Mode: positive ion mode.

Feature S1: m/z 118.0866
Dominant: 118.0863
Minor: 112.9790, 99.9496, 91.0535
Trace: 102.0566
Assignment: Ion formula probably C5H12NO2+. It comes off at 1.1 min.

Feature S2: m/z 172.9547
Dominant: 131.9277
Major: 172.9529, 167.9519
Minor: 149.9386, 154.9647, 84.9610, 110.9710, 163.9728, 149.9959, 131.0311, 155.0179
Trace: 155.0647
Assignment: Likely inorganic or metal-containing ion. A better scan would help confirm this. It comes off at 1.8 min.

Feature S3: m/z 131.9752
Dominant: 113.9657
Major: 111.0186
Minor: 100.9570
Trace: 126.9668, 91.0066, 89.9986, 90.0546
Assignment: Likely inorganic or metal-containing ion. A better scan would help confirm this. It comes off at 2.5 min.

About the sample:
Sample origin: Homo sapiens
Mass spectrometer: maXis
Preparation in this study: Saliva extracted with methanol-water (4:1); reverse-phase C18 LC-MS/MS, positive electrospray ionisation, maXis QTOF; features processed with MZmine2 and GNPS.
Study design: Saliva from children with severe dental caries and caries-free children was profiled by untargeted LC-MS/MS to check whether small-molecule profiles differ with oral health status. The results were compared with biosynthetic gene clusters predicted from oral metagenomes.
Extract: methanol-water (4:1)
Dentition stage: Primary
Material: saliva
Method: C18 reverse phase, ESI positive, maXis
Clinical group: severe dental caries
Data set: Children Saliva
MassIVE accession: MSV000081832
